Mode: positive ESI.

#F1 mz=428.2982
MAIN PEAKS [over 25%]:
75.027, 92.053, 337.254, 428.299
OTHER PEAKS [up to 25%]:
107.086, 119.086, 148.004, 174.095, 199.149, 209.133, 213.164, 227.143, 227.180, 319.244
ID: Fragments: 337.254 C24H33O+, 174.095 C8H16NOS+, 92.053 C3H10NS+, 75.027 C3H7S+. Best ion formula, uncertain: C27H42NOS+. Confidence 0.51. Retention 307 s.
Possible structures for C27H45NO3S [M+H-2H2O]+ (probability): 0.19 CSCCNC(=O)CCC(C)C1CCC2C3C=CC4CC(O)CCC4(C)C3CC(O)C12C (in silico) | 0.81 other

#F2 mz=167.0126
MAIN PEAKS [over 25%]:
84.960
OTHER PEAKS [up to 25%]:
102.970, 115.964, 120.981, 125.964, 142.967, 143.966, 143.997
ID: Reads as inorganic or metal-containing ion. Confidence 0.80. Retention 307 s.

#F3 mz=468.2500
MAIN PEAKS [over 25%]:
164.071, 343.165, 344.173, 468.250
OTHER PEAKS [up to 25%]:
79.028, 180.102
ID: Ranked ion formulas (unconfirmed): C26H34N3O5+ 0.12. Retention 308 s.

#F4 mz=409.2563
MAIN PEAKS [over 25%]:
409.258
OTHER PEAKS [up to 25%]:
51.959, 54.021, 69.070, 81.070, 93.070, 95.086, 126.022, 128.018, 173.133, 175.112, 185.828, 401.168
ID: Best ion formula, uncertain: C21H38NaO6+. Another ion of the same compound would help confirm this. Retention 309 s.

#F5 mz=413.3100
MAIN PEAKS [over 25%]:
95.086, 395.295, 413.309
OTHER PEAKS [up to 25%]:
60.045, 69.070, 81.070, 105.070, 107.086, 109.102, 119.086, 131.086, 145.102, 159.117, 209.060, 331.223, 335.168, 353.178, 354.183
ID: Small ions: 159.117 C12H15+, 145.102 C11H13+, 109.102 C8H13+, 107.086 C8H11+, 105.070 C8H9+, 95.086 C7H11+, 81.070 C6H9+, 69.070 C5H9+. Retention 309 s.

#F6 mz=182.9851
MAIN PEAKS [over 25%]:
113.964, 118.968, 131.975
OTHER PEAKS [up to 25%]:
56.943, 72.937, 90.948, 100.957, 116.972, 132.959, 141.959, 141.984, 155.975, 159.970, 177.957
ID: Reads as inorganic or metal-containing ion. Confidence 0.80. Retention 310 s.

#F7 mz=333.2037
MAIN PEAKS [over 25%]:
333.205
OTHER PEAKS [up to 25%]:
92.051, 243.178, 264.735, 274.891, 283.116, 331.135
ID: Best ion formula, uncertain: C18H30NaO4+. A better scan would help confirm this. Retention 310 s.

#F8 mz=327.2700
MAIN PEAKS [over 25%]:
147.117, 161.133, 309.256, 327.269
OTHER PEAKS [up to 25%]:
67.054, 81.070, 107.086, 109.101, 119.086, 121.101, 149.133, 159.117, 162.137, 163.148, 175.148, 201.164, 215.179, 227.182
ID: Main product ions: 201.164 C15H21+, 161.133 C12H17+, 149.133 C11H17+, 147.117 C11H15+, 121.101 C9H13+, 107.086 C8H11+. Ion formula C23H35O+; adduct and structure open. Confidence 1.00. Retention 311 s.
Possible structures for C23H34O [M+H]+ (probability): 0.07 C=C1C=CCC23CCC4C(CCC5CC(O)CCC54C)C2CCC13 | 0.06 C#CC(C)C1CCC2C3CC=C4CC(O)CCC4(C)C3CCC12C | 0.03 CC1CC(O)CC2CCC3=C4CCC5CCCCC5C4=CCC3C12 | 0.84 other

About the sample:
Sample origin: Mus musculus
Acquired on: Q Exactive
Study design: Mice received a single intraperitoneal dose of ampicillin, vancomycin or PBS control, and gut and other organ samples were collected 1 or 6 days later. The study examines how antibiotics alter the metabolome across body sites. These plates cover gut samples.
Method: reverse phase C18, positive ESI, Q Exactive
Extract: methanol-water (1:1)
Dataset: ABX 3D Mouse Plates 1-16
Repository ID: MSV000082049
